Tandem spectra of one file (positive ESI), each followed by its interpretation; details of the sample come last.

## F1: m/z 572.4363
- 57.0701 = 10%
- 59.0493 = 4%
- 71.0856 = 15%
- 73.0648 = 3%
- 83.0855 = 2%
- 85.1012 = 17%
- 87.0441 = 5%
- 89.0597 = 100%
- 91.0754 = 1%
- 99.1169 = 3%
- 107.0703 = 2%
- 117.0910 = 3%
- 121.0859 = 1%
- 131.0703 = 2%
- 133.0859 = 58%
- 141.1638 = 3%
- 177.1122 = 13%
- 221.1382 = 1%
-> Tentatively CCCCCCCCCCOCCOCCOCCOCCOCCOCCOCCOCCOCCO or a related isomer (C28H58O10, [M+NH4]+). Class: Organooxygen compounds. tR 19.7 min.
Peak formulas, by exact mass: 57.0701 C4H9+; 71.0856 C5H11+; 85.1012 C6H13+; 87.0441 C4H7O2+; 89.0597 C4H9O2+; 133.0859 C6H13O3+; 177.1122 C8H17O4+
Structure candidates for C28H58O10 [M+NH4]+, most likely first: CCCCCCCCCCOCCOCCOCCOCCOCCOCCOCCOCCOCCO, p=0.54; CC(C)CCCCCCCOCCOCCOCCOCCOCCOCCOCCOCCOCCO, p=0.04; something else, p=0.42

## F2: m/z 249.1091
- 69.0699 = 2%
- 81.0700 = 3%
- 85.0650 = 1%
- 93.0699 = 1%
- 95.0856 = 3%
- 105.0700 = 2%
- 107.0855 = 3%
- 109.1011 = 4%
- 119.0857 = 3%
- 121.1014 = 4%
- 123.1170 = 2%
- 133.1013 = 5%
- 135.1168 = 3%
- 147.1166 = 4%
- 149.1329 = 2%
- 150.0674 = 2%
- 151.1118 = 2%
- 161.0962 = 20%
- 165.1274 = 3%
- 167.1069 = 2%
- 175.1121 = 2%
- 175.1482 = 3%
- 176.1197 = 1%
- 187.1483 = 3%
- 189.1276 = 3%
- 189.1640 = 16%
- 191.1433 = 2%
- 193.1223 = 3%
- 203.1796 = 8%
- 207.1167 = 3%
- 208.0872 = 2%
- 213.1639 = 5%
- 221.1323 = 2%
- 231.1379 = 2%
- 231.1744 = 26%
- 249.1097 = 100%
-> Low-mass fragments fit 149.1329 C11H17+, 147.1166 C11H15+, 135.1168 C10H15+, 133.1013 C10H13+, 123.1170 C9H15+, 121.1014 C9H13+, 119.0857 C9H11+, 109.1011 C8H13+, 107.0855 C8H11+, 105.0700 C8H9+, 95.0856 C7H11+, 93.0699 C7H9+, 81.0700 C6H9+, 69.0699 C5H9+. No confident formula. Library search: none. tR 19.7 min.

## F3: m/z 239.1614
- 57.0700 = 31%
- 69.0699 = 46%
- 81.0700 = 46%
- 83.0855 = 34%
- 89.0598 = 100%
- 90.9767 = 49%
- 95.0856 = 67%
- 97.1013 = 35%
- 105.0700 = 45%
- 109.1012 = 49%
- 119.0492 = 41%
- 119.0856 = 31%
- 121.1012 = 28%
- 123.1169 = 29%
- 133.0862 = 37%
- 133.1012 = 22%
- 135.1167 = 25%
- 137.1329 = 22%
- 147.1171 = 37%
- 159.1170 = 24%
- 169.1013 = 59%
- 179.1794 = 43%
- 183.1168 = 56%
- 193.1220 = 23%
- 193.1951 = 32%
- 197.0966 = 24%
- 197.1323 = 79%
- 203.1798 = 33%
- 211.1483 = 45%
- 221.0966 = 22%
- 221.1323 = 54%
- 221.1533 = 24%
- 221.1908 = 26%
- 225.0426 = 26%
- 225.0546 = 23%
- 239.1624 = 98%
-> Best ion formula, uncertain: C12H24NaO3+. The call may need more than this one scan. tR 19.6 min.

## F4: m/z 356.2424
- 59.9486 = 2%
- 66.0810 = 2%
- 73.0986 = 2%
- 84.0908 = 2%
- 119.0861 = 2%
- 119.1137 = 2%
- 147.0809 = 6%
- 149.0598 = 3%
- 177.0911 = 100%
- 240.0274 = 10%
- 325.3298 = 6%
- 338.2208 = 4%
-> Likely Piperonyl butoxide, CCCCOCCOCCOCc1cc2c(cc1CCC)OCO2 (C19H30O5, [M+NH4]+). Class: Benzodioxoles. tR 19.7 min.
Peak formulas, by exact mass: 147.0809 C10H11O+; 177.0911 C11H13O2+ (*Cc1cc2c(cc1CCC)OCO2)
Structure candidates for C19H30O5 [M+NH4]+, most likely first: Piperonyl butoxide, CCCCOCCOCCOCc1cc2c(cc1CCC)OCO2, p=0.85; something else, p=0.15

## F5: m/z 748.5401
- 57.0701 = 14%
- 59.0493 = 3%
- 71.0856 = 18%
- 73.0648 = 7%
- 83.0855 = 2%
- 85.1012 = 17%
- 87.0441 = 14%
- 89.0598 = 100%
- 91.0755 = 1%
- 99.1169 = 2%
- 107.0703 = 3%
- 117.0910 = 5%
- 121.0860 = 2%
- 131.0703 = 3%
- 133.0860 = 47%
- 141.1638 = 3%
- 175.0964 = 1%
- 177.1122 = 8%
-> Tentatively CCCCCCCCCCOCCOCCOCCOCCOCCOCCOCCOCCOCCOCCOCCOCCOCCO or a related isomer (C36H74O14, [M+NH4]+). Class: Organooxygen compounds. tR 19.7 min.
Peak formulas, by exact mass: 57.0701 C4H9+; 71.0856 C5H11+; 73.0648 C4H9O+; 85.1012 C6H13+; 87.0441 C4H7O2+; 89.0598 C4H9O2+; 117.0910 C6H13O2+; 133.0860 C6H13O3+; 177.1122 C8H17O4+
Structure candidates for C36H74O14 [M+NH4]+, most likely first: CCCCCCCCCCOCCOCCOCCOCCOCCOCCOCCOCCOCCOCCOCCOCCOCCO, p=0.61; something else, p=0.39

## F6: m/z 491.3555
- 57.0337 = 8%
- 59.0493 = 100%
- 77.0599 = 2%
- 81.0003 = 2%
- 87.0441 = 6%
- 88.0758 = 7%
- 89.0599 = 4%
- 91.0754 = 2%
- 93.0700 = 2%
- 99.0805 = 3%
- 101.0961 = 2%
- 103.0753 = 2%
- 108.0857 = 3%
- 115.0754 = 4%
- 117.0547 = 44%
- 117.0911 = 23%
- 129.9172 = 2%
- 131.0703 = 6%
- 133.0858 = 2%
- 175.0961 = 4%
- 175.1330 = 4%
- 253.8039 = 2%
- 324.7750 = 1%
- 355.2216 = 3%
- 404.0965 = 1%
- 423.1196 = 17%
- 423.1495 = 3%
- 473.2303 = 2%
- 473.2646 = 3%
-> Low-mass fragments fit 117.0547 C5H9O3+, 88.0758 C4H10NO+, 87.0441 C4H7O2+, 59.0493 C3H7O+, 57.0337 C3H5O+. Ranked ion formulas (unconfirmed): C26H51O8+ (76% of fragment height). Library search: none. tR 19.7 min.

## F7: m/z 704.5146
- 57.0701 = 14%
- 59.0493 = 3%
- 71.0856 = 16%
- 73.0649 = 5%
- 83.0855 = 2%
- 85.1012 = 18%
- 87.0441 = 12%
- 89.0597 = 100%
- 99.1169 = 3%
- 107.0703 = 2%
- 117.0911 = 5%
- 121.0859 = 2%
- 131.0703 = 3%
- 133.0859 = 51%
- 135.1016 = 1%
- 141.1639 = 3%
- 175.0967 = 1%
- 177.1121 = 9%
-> Tentatively CCCCCCCCCCOCCOCCOCCOCCOCCOCCOCCOCCOCCOCCOCCOCCO or a related isomer (C34H70O13, [M+NH4]+). Class: Organooxygen compounds. tR 19.7 min.
Peak formulas, by exact mass: 57.0701 C4H9+; 71.0856 C5H11+; 73.0649 C4H9O+; 85.1012 C6H13+; 87.0441 C4H7O2+; 89.0597 C4H9O2+; 117.0911 C6H13O2+; 133.0859 C6H13O3+; 177.1121 C8H17O4+
Structure candidates for C34H70O13 [M+NH4]+, most likely first: CCCCCCCCCCOCCOCCOCCOCCOCCOCCOCCOCCOCCOCCOCCOCCO, p=0.58; something else, p=0.42

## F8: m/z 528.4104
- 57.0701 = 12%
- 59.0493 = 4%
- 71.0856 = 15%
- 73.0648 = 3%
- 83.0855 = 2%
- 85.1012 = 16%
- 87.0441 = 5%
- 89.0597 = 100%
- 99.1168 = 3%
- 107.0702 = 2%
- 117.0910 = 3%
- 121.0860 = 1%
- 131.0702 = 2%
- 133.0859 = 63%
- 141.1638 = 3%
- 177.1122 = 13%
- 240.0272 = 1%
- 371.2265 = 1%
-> Likely CCCCCCCCCCOCCOCCOCCOCCOCCOCCOCCOCCO or a close isomer (C26H54O9, [M+NH4]+). Class: Organooxygen compounds. tR 19.7 min.
Peak formulas, by exact mass: 57.0701 C4H9+; 71.0856 C5H11+; 85.1012 C6H13+; 87.0441 C4H7O2+; 89.0597 C4H9O2+; 133.0859 C6H13O3+; 177.1122 C8H17O4+
Structure candidates for C26H54O9 [M+NH4]+, most likely first: CCCCCCCCCCOCCOCCOCCOCCOCCOCCOCCOCCO, p=0.71; something else, p=0.29

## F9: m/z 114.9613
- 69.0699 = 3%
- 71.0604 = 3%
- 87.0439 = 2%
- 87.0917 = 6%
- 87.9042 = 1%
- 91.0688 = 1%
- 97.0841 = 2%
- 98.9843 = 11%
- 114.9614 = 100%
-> No confident formula. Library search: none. tR 19.6 min.

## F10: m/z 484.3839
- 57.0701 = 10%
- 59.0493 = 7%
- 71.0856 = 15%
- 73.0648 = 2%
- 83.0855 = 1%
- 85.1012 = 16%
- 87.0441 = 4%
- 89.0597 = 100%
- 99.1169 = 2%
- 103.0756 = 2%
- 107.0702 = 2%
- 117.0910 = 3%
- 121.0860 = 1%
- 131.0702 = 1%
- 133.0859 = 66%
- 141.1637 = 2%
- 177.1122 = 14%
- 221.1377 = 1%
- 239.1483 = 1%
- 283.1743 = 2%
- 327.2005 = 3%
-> Tentatively CCCCCCCCCCOCCOCCOCCOCCOCCOCCOCCO or a related isomer (C24H50O8, [M+NH4]+). Class: Organooxygen compounds. tR 19.7 min.
Peak formulas, by exact mass: 57.0701 C4H9+; 59.0493 C3H7O+; 71.0856 C5H11+; 85.1012 C6H13+; 87.0441 C4H7O2+; 89.0597 C4H9O2+; 133.0859 C6H13O3+; 177.1122 C8H17O4+
Structure candidates for C24H50O8 [M+NH4]+, most likely first: CCCCCCCCCCOCCOCCOCCOCCOCCOCCOCCO, p=0.67; something else, p=0.33

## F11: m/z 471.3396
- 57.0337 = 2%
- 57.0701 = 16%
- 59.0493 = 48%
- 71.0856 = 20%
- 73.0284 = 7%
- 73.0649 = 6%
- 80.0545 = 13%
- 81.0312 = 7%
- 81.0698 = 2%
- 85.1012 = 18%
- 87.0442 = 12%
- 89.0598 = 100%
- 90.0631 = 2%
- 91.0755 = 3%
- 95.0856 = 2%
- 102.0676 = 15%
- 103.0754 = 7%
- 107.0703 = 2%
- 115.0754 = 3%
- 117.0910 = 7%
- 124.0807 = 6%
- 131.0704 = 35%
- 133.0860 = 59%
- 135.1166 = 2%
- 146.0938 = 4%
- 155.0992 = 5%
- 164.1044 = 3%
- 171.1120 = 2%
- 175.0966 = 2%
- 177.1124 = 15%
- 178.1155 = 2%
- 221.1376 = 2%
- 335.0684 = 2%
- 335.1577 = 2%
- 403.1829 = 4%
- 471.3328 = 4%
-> Low-mass fragments fit 89.0598 C4H9O2+, 87.0442 C4H7O2+, 85.1012 C6H13+, 73.0284 C3H5O2+, 71.0856 C5H11+, 59.0493 C3H7O+, 57.0701 C4H9+. Commonly read as 89.0598 (polyethylene glycol unit), though other structures fit. No confident formula. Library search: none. tR 19.7 min.

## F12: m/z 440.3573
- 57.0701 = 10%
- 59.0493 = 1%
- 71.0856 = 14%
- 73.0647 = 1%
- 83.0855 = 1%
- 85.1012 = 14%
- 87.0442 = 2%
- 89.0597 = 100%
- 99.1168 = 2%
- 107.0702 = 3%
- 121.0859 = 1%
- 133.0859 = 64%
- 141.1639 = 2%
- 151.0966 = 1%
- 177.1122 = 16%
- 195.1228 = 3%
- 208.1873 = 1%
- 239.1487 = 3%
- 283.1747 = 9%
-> Tentatively CCCCCCCCCCOCCOCCOCCOCCOCCOCCO or a related isomer (C22H46O7, [M+NH4]+). Class: Organooxygen compounds. tR 19.7 min.
Peak formulas, by exact mass: 57.0701 C4H9+; 71.0856 C5H11+; 85.1012 C6H13+; 89.0597 C4H9O2+; 133.0859 C6H13O3+; 177.1122 C8H17O4+; 283.1747 C12H27O7+
Structure candidates for C22H46O7 [M+NH4]+, most likely first: CCCCCCCCCCOCCOCCOCCOCCOCCOCCO, p=0.63; CC(C)CCCCCCCOCCOCCOCCOCCOCCOCCO, p=0.06; something else, p=0.31

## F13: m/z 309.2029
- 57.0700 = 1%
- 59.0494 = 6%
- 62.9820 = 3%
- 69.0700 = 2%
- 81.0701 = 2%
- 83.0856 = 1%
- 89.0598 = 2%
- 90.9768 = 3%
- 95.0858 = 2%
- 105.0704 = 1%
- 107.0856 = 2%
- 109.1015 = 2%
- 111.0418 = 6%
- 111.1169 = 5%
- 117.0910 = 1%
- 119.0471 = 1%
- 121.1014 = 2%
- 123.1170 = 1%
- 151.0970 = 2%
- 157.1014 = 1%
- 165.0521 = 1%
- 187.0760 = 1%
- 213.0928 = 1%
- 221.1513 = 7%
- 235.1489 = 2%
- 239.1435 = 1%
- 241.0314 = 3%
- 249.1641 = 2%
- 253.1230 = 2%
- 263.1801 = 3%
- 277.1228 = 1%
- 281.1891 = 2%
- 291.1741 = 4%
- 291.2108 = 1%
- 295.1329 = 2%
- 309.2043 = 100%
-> Best ion formula, uncertain: C16H30NaO4+. tR 19.7 min.
Peak formulas, by exact mass: 57.0700 C4H9+; 59.0494 C3H7O+; 69.0700 C5H9+; 81.0701 C6H9+; 83.0856 C6H11+; 95.0858 C7H11+; 105.0704 C8H9+; 107.0856 C8H11+; 109.1015 C8H13+; 111.0418 C4H8NaO2+; 111.1169 C8H15+; 117.0910 C6H13O2+; 119.0471 C6H8NaO+; 121.1014 C9H13+; 123.1170 C9H15+; 151.0970 C6H15O4+; 157.1014 C12H13+; 165.0521 C7H10NaO3+; 221.1513 C12H22NaO2+ (loss of C4H8O2); 309.2043 C16H30NaO4+ precursor
Structure candidates for C16H30O4 [M+Na]+, most likely first: 2,2,4-Trimethyl-1,3-pentadienol diisobutyrate, CC(C)C(=O)OCC(C)(C)C(OC(=O)C(C)C)C(C)C, p=0.26; CCCC(=O)OC(C(C)COC(=O)C(C)C)C(C)(C)C (in silico), p=0.03; something else, p=0.71

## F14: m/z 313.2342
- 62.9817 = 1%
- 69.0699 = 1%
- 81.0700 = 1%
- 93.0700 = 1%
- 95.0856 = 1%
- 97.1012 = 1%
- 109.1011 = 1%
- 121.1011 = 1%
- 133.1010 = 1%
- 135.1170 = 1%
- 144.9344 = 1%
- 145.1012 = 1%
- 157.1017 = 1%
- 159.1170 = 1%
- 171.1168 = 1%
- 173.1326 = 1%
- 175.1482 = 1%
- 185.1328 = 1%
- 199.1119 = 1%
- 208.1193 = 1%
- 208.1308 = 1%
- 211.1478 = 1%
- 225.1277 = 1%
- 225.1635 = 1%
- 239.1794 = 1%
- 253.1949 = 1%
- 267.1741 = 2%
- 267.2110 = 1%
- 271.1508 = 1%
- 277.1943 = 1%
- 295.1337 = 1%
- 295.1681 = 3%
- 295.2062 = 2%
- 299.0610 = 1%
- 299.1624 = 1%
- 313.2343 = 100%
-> Ion formula C16H34NaO4+; adduct and structure open. Another ion of the same compound would help confirm this. tR 19.7 min.

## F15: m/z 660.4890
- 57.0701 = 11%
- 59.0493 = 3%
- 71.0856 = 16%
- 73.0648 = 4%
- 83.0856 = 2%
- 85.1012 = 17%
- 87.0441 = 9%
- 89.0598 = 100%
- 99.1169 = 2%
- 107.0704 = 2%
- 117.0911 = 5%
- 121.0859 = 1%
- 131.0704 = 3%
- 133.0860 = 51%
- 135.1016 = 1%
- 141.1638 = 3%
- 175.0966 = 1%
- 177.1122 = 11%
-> Tentatively CCCCCCCCCCOCCOCCOCCOCCOCCOCCOCCOCCOCCOCCOCCO or a related isomer (C32H66O12, [M+NH4]+). Class: Organooxygen compounds. tR 19.7 min.
Peak formulas, by exact mass: 57.0701 C4H9+; 71.0856 C5H11+; 85.1012 C6H13+; 87.0441 C4H7O2+; 89.0598 C4H9O2+; 117.0911 C6H13O2+; 133.0860 C6H13O3+; 177.1122 C8H17O4+
Structure candidates for C32H66O12 [M+NH4]+, most likely first: CCCCCCCCCCOCCOCCOCCOCCOCCOCCOCCOCCOCCOCCOCCO, p=0.61; something else, p=0.39

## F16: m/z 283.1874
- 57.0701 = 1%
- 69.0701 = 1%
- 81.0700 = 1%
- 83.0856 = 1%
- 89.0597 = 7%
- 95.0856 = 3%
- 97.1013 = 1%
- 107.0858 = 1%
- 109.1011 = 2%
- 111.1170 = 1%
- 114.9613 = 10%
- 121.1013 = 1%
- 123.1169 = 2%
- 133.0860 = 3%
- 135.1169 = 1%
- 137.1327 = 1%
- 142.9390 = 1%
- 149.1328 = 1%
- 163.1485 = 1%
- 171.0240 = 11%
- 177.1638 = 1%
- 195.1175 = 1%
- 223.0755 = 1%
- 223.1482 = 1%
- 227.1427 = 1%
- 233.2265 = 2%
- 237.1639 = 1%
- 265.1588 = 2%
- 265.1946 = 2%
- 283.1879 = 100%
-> Best ion formula, uncertain: C14H28NaO4+. The call may need more than this one scan. tR 19.7 min.

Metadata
MS platform: Q Exactive HF
Setting: river, Luxembourg monitoring
Extract: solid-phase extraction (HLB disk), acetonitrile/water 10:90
Method: LC-HRMS Q Exactive HF, positive mode
Material: river surface water
Dataset: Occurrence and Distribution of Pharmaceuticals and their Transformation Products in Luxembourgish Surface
